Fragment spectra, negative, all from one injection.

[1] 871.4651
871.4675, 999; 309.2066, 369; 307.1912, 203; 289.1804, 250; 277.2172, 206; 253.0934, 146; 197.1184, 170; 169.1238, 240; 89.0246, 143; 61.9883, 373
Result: Fragments with one fitting formula: 169.1238 C10H17O2-, 89.0246 C3H5O3-. Commonly read as 89.0246 (lactate), though other structures fit. No formula scored well. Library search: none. Energy setting: 27.5.

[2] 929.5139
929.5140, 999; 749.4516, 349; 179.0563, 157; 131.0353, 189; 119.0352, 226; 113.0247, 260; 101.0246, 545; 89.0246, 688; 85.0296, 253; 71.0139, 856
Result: Mass differences fit C6H12O6 to 749.4516. Fragments with one fitting formula: 113.0247 C5H5O3-, 101.0246 C4H5O3-, 89.0246 C3H5O3-, 85.0296 C4H5O2-, 71.0139 C3H3O2-. Commonly read as 113.0247 (hexuronic acid or hexose fragment), 89.0246 (lactate), though other structures fit. No formula scored well. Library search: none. Energy setting: 27.5.

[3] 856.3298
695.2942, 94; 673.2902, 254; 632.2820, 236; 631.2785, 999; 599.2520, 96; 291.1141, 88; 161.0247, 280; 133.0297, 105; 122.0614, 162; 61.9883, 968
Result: Fragments with one fitting formula: 122.0614 C7H8NO-. No formula scored well. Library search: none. Energy setting: 27.5.

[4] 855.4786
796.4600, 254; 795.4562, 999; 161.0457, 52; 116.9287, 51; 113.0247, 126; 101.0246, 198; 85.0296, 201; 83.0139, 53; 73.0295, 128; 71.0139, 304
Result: Fragments with one fitting formula: 113.0247 C5H5O3-, 101.0246 C4H5O3-, 85.0296 C4H5O2-, 73.0295 C3H5O2-, 71.0139 C3H3O2-. No formula scored well. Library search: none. Energy setting: 27.5.

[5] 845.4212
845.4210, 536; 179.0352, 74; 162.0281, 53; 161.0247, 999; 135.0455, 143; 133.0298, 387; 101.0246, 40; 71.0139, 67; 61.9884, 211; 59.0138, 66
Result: Fragments with one fitting formula: 71.0139 C3H3O2-, 59.0138 C2H3O2-. No formula scored well. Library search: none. Energy setting: 27.5.

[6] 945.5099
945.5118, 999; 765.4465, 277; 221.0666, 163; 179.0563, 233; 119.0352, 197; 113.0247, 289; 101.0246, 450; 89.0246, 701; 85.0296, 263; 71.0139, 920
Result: Fragments with one fitting formula: 113.0247 C5H5O3-, 101.0246 C4H5O3-, 89.0246 C3H5O3-, 85.0296 C4H5O2-, 71.0139 C3H3O2-. Commonly read as 113.0247 (hexuronic acid or hexose fragment), 89.0246 (lactate), though other structures fit. No formula scored well. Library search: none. Energy setting: 27.5.

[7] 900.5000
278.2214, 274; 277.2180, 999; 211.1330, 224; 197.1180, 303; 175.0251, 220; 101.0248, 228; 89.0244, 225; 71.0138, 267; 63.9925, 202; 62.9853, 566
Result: Fragments with one fitting formula: 101.0248 C4H5O3-, 89.0244 C3H5O3-, 71.0138 C3H3O2-. Commonly read as 89.0244 (lactate), though other structures fit. No formula scored well. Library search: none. Energy setting: 27.5.

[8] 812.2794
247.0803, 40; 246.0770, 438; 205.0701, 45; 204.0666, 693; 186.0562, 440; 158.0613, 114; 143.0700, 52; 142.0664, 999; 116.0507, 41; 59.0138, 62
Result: Fragments with one fitting formula: 142.0664 C10H8N-, 59.0138 C2H3O2-. No formula scored well. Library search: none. Energy setting: 27.5.

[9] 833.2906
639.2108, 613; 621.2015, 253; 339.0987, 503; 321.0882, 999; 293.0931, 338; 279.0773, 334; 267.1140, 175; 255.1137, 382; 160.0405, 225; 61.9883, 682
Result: No formula scored well. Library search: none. Energy setting: 27.5.

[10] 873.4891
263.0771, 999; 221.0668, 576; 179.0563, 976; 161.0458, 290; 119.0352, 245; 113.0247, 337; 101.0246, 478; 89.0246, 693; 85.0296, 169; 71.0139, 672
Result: Fragments with one fitting formula: 161.0458 C6H9O5-, 113.0247 C5H5O3-, 101.0246 C4H5O3-, 89.0246 C3H5O3-, 71.0139 C3H3O2-. Commonly read as 161.0458 (hexose fragment), 113.0247 (hexuronic acid or hexose fragment), 89.0246 (lactate), though other structures fit. No formula scored well. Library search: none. Energy setting: 27.5.

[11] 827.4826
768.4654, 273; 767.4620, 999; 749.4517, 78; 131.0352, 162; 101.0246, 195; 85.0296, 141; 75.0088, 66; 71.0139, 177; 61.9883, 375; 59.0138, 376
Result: Mass differences fit C2H4O2 to 767.4620. Fragments with one fitting formula: 131.0352 C5H7O4-, 101.0246 C4H5O3-, 85.0296 C4H5O2-, 71.0139 C3H3O2-, 59.0138 C2H3O2-. No formula scored well. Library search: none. Energy setting: 27.5.

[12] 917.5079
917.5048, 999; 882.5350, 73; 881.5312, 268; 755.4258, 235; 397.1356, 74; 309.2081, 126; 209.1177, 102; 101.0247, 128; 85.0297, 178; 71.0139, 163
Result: Fragments with one fitting formula: 101.0247 C4H5O3-, 85.0297 C4H5O2-, 71.0139 C3H3O2-. No formula scored well. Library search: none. Energy setting: 27.5.

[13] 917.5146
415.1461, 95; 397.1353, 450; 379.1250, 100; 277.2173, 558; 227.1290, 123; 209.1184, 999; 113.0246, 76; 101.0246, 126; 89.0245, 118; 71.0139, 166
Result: Fragments with one fitting formula: 113.0246 C5H5O3-, 101.0246 C4H5O3-, 89.0245 C3H5O3-, 71.0139 C3H3O2-. No formula scored well. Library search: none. Energy setting: 27.5.

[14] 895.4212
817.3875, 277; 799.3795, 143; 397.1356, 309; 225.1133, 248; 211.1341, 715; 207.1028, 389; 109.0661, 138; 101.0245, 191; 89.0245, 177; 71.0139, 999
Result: Fragments with one fitting formula: 109.0661 C7H9O-, 101.0245 C4H5O3-, 89.0245 C3H5O3-, 71.0139 C3H3O2-. Commonly read as 89.0245 (lactate), though other structures fit. No formula scored well. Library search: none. Energy setting: 27.5.

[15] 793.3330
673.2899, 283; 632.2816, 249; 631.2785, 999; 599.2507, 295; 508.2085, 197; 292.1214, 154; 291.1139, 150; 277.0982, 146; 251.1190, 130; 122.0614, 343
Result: Fragments with one fitting formula: 122.0614 C7H8NO-. No formula scored well. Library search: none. Energy setting: 27.5.

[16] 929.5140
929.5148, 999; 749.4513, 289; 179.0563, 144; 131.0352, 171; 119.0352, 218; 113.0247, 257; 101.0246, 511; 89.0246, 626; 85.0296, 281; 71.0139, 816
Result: Mass differences fit C6H12O6 to 749.4513. Fragments with one fitting formula: 113.0247 C5H5O3-, 101.0246 C4H5O3-, 89.0246 C3H5O3-, 85.0296 C4H5O2-, 71.0139 C3H3O2-. Commonly read as 113.0247 (hexuronic acid or hexose fragment), 89.0246 (lactate), though other structures fit. No formula scored well. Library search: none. Energy setting: 27.5.

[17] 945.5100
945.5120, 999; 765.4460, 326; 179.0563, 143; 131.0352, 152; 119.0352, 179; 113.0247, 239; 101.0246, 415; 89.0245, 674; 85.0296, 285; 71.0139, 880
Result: Fragments with one fitting formula: 113.0247 C5H5O3-, 101.0246 C4H5O3-, 89.0245 C3H5O3-, 85.0296 C4H5O2-, 71.0139 C3H3O2-. Commonly read as 113.0247 (hexuronic acid or hexose fragment), 89.0245 (lactate), though other structures fit. No formula scored well. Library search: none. Energy setting: 27.5.

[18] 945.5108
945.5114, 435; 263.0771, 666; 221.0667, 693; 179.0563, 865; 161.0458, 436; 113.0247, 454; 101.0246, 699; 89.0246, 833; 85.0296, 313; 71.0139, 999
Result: Fragments with one fitting formula: 161.0458 C6H9O5-, 113.0247 C5H5O3-, 101.0246 C4H5O3-, 89.0246 C3H5O3-, 71.0139 C3H3O2-. Commonly read as 161.0458 (hexose fragment), 113.0247 (hexuronic acid or hexose fragment), 89.0246 (lactate), though other structures fit. No formula scored well. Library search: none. Energy setting: 27.5.

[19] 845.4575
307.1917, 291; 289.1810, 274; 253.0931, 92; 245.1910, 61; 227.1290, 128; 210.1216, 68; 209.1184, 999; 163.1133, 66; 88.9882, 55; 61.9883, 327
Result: Fragments with one fitting formula: 163.1133 C11H15O-. No formula scored well. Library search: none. Energy setting: 27.5.

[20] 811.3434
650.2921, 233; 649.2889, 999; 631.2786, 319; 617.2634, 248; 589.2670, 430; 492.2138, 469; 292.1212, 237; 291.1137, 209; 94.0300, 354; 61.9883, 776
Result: Fragments with one fitting formula: 94.0300 C5H4NO-. No formula scored well. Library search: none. Energy setting: 27.5.

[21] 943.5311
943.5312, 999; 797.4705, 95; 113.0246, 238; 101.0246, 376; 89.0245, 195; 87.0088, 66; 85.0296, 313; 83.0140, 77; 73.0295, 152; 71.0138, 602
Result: Fragments with one fitting formula: 113.0246 C5H5O3-, 101.0246 C4H5O3-, 89.0245 C3H5O3-, 85.0296 C4H5O2-, 71.0138 C3H3O2-. Commonly read as 113.0246 (hexuronic acid or hexose fragment), 89.0245 (lactate), though other structures fit. No formula scored well. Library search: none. Energy setting: 27.5.

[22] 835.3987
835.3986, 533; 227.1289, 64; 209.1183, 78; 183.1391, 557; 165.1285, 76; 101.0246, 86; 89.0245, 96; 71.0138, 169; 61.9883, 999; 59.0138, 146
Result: Peaks explained: 209.1183 C12H17O3-, 183.1391 C11H19O2-, 101.0246 C4H5O3-, 89.0245 C3H5O3-, 71.0138 C3H3O2-, 59.0138 C2H3O2-. Tentative composition C39H63O19-. Energy setting: 27.5.

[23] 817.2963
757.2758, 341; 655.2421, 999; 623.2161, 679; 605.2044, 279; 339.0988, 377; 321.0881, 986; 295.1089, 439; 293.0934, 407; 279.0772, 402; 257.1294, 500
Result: Mass differences fit C2H4O2 to 757.2758. No formula scored well. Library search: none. Energy setting: 27.5.

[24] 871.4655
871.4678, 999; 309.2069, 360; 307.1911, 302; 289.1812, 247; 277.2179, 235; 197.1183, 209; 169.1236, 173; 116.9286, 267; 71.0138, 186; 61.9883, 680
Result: Fragments with one fitting formula: 169.1236 C10H17O2-, 71.0138 C3H3O2-. No formula scored well. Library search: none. Energy setting: 27.5.

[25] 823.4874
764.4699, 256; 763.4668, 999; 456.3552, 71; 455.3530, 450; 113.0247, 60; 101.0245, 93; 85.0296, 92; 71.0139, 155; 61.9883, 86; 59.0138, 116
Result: Mass differences fit C2H4O2 to 763.4668. Fragments with one fitting formula: 113.0247 C5H5O3-, 101.0245 C4H5O3-, 85.0296 C4H5O2-, 71.0139 C3H3O2-, 59.0138 C2H3O2-. No formula scored well. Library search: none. Energy setting: 27.5.

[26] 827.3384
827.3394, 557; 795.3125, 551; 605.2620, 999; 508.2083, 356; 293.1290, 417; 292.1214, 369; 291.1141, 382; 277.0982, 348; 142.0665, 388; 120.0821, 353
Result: Mass differences fit CH4O to 795.3125. Fragments with one fitting formula: 142.0665 C10H8N-, 120.0821 C8H10N-. No formula scored well. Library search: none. Energy setting: 27.5.

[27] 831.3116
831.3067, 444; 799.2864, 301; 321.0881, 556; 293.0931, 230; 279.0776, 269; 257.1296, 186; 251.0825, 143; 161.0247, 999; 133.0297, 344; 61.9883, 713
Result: Mass differences fit CH4O to 799.2864. No formula scored well. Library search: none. Energy setting: 27.5.

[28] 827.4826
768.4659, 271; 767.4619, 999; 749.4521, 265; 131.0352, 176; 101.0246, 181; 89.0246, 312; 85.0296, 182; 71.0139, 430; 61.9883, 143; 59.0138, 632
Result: Mass differences fit C2H4O2 to 767.4619. Fragments with one fitting formula: 101.0246 C4H5O3-, 89.0246 C3H5O3-, 85.0296 C4H5O2-, 71.0139 C3H3O2-, 59.0138 C2H3O2-. Commonly read as 89.0246 (lactate), though other structures fit. No formula scored well. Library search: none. Energy setting: 27.5.

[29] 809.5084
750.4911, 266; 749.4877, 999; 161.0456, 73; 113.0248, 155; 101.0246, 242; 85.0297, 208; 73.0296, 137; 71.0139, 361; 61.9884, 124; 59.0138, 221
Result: Mass differences fit C2H4O2 to 749.4877. Fragments with one fitting formula: 113.0248 C5H5O3-, 101.0246 C4H5O3-, 85.0297 C4H5O2-, 71.0139 C3H3O2-, 59.0138 C2H3O2-. Commonly read as 113.0248 (hexuronic acid or hexose fragment), though other structures fit. No formula scored well. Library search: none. Energy setting: 27.5.

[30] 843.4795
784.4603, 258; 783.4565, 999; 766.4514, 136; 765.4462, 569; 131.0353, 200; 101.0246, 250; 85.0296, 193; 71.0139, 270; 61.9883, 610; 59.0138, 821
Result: Fragments with one fitting formula: 131.0353 C5H7O4-, 101.0246 C4H5O3-, 85.0296 C4H5O2-, 71.0139 C3H3O2-, 59.0138 C2H3O2-. No formula scored well. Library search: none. Energy setting: 27.5.

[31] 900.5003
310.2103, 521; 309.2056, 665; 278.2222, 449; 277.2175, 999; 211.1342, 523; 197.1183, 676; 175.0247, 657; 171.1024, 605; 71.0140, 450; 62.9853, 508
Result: Fragments with one fitting formula: 171.1024 C9H15O3-, 71.0140 C3H3O2-. No formula scored well. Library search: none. Energy setting: 27.5.

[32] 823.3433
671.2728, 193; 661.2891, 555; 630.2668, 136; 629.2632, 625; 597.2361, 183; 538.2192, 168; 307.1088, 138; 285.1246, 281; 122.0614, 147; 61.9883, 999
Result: Fragments with one fitting formula: 122.0614 C7H8NO-. No formula scored well. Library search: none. Energy setting: 27.5.

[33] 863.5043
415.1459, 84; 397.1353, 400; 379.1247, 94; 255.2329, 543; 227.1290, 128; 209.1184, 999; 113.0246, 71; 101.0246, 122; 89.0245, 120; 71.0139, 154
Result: Fragments with one fitting formula: 113.0246 C5H5O3-, 101.0246 C4H5O3-, 89.0245 C3H5O3-, 71.0139 C3H3O2-. No formula scored well. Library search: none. Energy setting: 27.5.

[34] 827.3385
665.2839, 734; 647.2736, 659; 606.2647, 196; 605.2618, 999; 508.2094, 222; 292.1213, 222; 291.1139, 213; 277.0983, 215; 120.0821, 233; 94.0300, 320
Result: Fragments with one fitting formula: 120.0821 C8H10N-, 94.0300 C5H4NO-. No formula scored well. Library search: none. Energy setting: 27.5.

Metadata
Organism listed for the study: Ziziphus jujuba
Acquired on: Q Exactive
Project: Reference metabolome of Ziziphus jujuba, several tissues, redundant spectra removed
